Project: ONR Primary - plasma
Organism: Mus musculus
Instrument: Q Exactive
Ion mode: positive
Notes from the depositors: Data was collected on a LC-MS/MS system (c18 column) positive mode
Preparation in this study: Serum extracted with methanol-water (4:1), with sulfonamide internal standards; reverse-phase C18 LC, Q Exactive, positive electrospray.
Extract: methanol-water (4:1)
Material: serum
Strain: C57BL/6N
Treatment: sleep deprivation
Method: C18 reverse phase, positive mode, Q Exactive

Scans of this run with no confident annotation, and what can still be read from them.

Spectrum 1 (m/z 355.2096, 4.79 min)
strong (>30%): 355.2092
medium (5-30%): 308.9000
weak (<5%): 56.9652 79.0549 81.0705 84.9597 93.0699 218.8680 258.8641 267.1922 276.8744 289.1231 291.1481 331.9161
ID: Fragments with one fitting formula: 93.0699 C7H9+, 81.0705 C6H9+.

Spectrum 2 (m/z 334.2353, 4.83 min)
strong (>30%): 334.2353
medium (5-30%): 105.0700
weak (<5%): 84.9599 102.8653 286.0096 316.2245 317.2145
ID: Precursor loses H2O to 316.2245. Fragments with one fitting formula: 105.0700 C8H9+.

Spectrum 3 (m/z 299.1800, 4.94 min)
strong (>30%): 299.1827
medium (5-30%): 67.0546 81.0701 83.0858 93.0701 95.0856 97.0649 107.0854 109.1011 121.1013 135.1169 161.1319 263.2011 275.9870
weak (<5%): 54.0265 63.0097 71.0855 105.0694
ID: Fragments with one fitting formula: 161.1319 C12H17+, 135.1169 C10H15+, 121.1013 C9H13+, 109.1011 C8H13+, 107.0854 C8H11+, 105.0694 C8H9+, 97.0649 C6H9O+, 95.0856 C7H11+, 93.0701 C7H9+, 83.0858 C6H11+, 81.0701 C6H9+, 71.0855 C5H11+, 67.0546 C5H7+.

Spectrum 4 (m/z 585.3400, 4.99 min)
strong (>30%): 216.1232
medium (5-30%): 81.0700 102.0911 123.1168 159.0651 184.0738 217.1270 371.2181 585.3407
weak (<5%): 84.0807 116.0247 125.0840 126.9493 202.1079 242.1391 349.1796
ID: Ion formula probably C29H49N2O10+. Estimated probability 0.58.
Fragment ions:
81.0700 C6H9+
84.0807 C5H10N+
102.0911 C5H12NO+
123.1168 C9H15+
159.0651 C7H11O4+
202.1079 C9H16NO4+
216.1232 C10H18NO4+
242.1391 C12H20NO4+
371.2181 C18H31N2O6+
585.3407 C29H49N2O10+ (precursor)

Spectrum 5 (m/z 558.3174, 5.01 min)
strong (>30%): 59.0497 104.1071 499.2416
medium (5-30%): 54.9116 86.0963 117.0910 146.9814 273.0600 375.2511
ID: Ion C26H50NNaO8P+, likely [M+Na]+ of C26H50NO8P; structure open. Class: Glycerophospholipids. A better scan would help confirm this. Estimated probability 0.86.
Fragment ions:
59.0497 C3H7O+
86.0963 C5H12N+
104.1071 C5H14NO+
117.0910 C6H13O2+
146.9814 C2H5NaO4P+
375.2511 C21H36NaO4+ loss of C5H14NO4P
499.2416 C23H41NaO8P+ loss of C3H9N

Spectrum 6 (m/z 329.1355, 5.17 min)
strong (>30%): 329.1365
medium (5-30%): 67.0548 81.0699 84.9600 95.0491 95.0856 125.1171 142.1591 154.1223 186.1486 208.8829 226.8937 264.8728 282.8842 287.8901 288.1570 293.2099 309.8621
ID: Fragments with one fitting formula: 154.1223 C9H16NO+, 142.1591 C9H20N+, 95.0856 C7H11+, 95.0491 C6H7O+, 81.0699 C6H9+, 67.0548 C5H7+.

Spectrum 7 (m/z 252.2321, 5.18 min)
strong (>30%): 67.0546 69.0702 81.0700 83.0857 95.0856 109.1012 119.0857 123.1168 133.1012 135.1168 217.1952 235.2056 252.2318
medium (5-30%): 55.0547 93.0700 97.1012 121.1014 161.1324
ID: A weak lead: FA 16:2 amide, C16H29NO, [M+H]+. Estimated probability 0.55.
Fragment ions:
55.0547 C4H7+ loss of C12H23NO
67.0546 C5H7+ loss of C11H23NO
69.0702 C5H9+ loss of C11H21NO
81.0700 C6H9+ loss of C10H21NO
83.0857 C6H11+ loss of C10H19NO
93.0700 C7H9+ loss of C9H21NO
95.0856 C7H11+ loss of C9H19NO
97.1012 C7H13+ loss of C9H17NO
109.1012 C8H13+ loss of C8H17NO
119.0857 C9H11+ loss of C7H19NO
121.1014 C9H13+ loss of C7H17NO
123.1168 C9H15+ loss of C7H15NO
133.1012 C10H13+ loss of C6H17NO
135.1168 C10H15+ loss of C6H15NO
217.1952 C16H25+ loss of H2O + NH3
235.2056 C16H27O+ loss of NH3
252.2318 C16H30NO+ (precursor)

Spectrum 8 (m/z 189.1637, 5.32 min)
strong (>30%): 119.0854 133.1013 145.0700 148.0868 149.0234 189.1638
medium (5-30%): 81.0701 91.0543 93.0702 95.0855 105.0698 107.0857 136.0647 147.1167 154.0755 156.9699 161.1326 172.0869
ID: Ion formula probably C14H21+.

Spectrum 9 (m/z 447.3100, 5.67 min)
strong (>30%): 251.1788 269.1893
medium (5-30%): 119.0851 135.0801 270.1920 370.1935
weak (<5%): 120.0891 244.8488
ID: Ion C27H43O5+, likely [M+H]+ of C27H42O5; structure open. Estimated probability 0.83.
Fragment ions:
119.0851 C9H11+
135.0801 C9H11O+
269.1893 C19H25O+ loss of C8H18O4

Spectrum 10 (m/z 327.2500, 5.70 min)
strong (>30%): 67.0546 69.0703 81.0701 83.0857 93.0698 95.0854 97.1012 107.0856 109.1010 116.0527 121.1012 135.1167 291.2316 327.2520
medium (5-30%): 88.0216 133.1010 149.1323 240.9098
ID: Ion formula probably C19H35O4+. Estimated probability 0.80.
Fragment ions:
67.0546 C5H7+
69.0703 C5H9+
81.0701 C6H9+
83.0857 C6H11+
93.0698 C7H9+
95.0854 C7H11+
97.1012 C7H13+
107.0856 C8H11+
109.1010 C8H13+
121.1012 C9H13+
133.1010 C10H13+ loss of C9H22O4
135.1167 C10H15+ loss of C9H20O4
149.1323 C11H17+ loss of C8H18O4
291.2316 C19H31O2+ loss of 2 H2O
327.2520 C19H35O4+ (precursor)

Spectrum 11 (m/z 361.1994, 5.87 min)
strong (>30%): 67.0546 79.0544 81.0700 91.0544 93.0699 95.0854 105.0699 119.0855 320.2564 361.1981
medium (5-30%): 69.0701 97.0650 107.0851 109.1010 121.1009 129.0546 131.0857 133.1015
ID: Ion formula probably C19H30NaO5+. Estimated probability 0.69.
Fragment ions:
67.0546 C5H7+
69.0701 C5H9+
79.0544 C6H7+
81.0700 C6H9+
91.0544 C7H7+
93.0699 C7H9+
95.0854 C7H11+
97.0650 C6H9O+
105.0699 C8H9+
107.0851 C8H11+
109.1010 C8H13+
119.0855 C9H11+
121.1009 C9H13+
129.0546 C6H9O3+
131.0857 C10H11+
133.1015 C10H13+
361.1981 C19H30NaO5+ (precursor)

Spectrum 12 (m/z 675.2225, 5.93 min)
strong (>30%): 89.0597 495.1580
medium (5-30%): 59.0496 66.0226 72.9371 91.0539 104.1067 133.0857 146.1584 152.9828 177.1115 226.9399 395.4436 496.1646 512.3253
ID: Fragments with one fitting formula: 133.0857 C6H13O3+, 104.1067 C5H14NO+, 91.0539 C7H7+, 89.0597 C4H9O2+, 59.0496 C3H7O+.

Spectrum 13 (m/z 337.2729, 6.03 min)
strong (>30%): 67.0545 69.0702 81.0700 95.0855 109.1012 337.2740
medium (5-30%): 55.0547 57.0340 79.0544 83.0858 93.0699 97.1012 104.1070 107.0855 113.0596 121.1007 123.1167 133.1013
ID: Likely the lipid MG 18:2 (C21H38O4, [M+H-H2O]+). Estimated probability 0.89.
Fragment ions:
55.0547 C4H7+
57.0340 C3H5O+
67.0545 C5H7+
69.0702 C5H9+
79.0544 C6H7+
81.0700 C6H9+
83.0858 C6H11+
93.0699 C7H9+
95.0855 C7H11+
97.1012 C7H13+
107.0855 C8H11+
109.1012 C8H13+
113.0596 C6H9O2+
121.1007 C9H13+
123.1167 C9H15+
133.1013 C10H13+
337.2740 C21H37O3+ (precursor)

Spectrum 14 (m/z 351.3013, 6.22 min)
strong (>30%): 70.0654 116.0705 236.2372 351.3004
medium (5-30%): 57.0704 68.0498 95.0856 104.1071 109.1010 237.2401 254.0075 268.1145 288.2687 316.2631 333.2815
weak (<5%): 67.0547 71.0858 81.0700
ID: Ranked ion formulas (unconfirmed): C21H39N2O2+, score 0.60. If C21H39N2O2+: fragments: 316.2631 C21H34NO+, 288.2687 C20H34N+, 236.2372 C16H30N+, 116.0705 C5H10NO2+, 109.1010 C8H13+, 104.1071 C5H14NO+, 95.0856 C7H11+, 71.0858 C5H11+, 70.0654 C4H8N+, 68.0498 C4H6N+, 57.0704 C4H9+.

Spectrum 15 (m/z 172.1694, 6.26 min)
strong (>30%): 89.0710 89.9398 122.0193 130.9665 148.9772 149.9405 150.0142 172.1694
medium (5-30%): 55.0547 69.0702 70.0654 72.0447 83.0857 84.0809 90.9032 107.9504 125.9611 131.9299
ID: Ion C10H22NO+, likely [M+H]+ of C10H21NO; structure open. Much of the strong signal is not assigned to this ion.

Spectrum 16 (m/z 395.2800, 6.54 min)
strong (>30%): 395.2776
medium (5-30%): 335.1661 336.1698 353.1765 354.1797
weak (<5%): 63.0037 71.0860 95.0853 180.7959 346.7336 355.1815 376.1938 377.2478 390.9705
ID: Fragments with one fitting formula: 95.0853 C7H11+, 71.0860 C5H11+.

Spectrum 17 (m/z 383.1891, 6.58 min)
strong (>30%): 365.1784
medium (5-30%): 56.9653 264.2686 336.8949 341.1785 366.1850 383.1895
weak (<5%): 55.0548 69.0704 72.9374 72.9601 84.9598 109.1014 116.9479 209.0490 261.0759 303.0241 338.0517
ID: Precursor loses H2O to 365.1784, C2H2O to 341.1785. Ranked ion formulas (unconfirmed): C20H31O5S+, score 0.45; C22H28N2O2P+, score 0.14.

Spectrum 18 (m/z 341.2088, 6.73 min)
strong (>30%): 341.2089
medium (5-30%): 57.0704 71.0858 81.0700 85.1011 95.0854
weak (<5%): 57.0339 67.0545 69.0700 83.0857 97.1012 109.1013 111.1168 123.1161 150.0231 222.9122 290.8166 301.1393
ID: Fragments with one fitting formula: 111.1168 C8H15+, 109.1013 C8H13+, 97.1012 C7H13+, 95.0854 C7H11+, 85.1011 C6H13+, 83.0857 C6H11+, 81.0700 C6H9+, 71.0858 C5H11+, 69.0700 C5H9+, 67.0545 C5H7+, 57.0704 C4H9+, 57.0339 C3H5O+. Ranked ion formulas (unconfirmed): C15H34O6P+, score 0.46; C20H30NaO3+, score 0.31.

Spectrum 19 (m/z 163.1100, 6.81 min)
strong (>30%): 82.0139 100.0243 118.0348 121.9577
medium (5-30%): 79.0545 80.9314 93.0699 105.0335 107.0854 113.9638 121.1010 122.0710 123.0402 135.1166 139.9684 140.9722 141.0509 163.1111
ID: Fragments with one fitting formula: 135.1166 C10H15+, 122.0710 C6H8N3+, 121.1010 C9H13+, 107.0854 C8H11+, 93.0699 C7H9+, 79.0545 C6H7+.

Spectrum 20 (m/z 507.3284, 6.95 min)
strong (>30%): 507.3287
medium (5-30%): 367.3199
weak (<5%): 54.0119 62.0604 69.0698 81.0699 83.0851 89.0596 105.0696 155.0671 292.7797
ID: Ion C27H48NaO7+, likely [M+Na]+ of C27H48O7; structure open. Another ion of the same compound would help confirm this. Estimated probability 0.79.
Fragment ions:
69.0698 C5H9+
81.0699 C6H9+
83.0851 C6H11+
105.0696 C8H9+
155.0671 C6H12NaO3+
367.3199 C23H43O3+ loss of C4H5NaO4
507.3287 C27H48NaO7+ (precursor)

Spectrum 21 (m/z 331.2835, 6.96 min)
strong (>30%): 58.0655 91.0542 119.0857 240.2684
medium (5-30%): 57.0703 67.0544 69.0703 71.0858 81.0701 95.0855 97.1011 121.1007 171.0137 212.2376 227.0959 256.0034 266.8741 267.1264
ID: Ion formula probably C19H39O4+. A better scan would help confirm this. Estimated probability 0.77.
Fragment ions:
57.0703 C4H9+
67.0544 C5H7+
69.0703 C5H9+
71.0858 C5H11+
81.0701 C6H9+
91.0542 C7H7+
95.0855 C7H11+
97.1011 C7H13+
119.0857 C9H11+
121.1007 C9H13+

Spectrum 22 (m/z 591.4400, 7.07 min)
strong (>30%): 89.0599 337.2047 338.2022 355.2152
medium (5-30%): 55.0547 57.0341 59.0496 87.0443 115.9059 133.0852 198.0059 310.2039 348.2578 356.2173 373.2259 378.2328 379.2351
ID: Fragments with one fitting formula: 89.0599 C4H9O2+, 87.0443 C4H7O2+, 59.0496 C3H7O+, 55.0547 C4H7+.

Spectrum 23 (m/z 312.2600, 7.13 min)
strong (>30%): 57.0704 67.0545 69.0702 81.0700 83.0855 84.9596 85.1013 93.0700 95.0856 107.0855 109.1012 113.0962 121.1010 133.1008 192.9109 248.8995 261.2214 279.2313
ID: Fragments with one fitting formula: 109.1012 C8H13+, 107.0855 C8H11+, 95.0856 C7H11+, 93.0700 C7H9+, 85.1013 C6H13+, 83.0855 C6H11+, 81.0700 C6H9+, 69.0702 C5H9+, 67.0545 C5H7+, 57.0704 C4H9+.

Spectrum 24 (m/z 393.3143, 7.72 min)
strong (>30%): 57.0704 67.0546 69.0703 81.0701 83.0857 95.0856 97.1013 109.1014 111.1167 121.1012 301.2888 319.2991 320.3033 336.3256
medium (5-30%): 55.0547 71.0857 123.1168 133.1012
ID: Fragments with one fitting formula: 133.1012 C10H13+, 123.1168 C9H15+, 121.1012 C9H13+, 111.1167 C8H15+, 109.1014 C8H13+, 97.1013 C7H13+, 95.0856 C7H11+, 83.0857 C6H11+, 81.0701 C6H9+, 71.0857 C5H11+, 69.0703 C5H9+, 67.0546 C5H7+, 57.0704 C4H9+, 55.0547 C4H7+.

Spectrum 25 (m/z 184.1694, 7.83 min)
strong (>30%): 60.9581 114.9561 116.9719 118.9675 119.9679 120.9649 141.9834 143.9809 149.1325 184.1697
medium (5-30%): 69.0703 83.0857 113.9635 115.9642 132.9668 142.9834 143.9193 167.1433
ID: The ion is C11H22NO+. Much of the strong signal is not assigned to this ion.
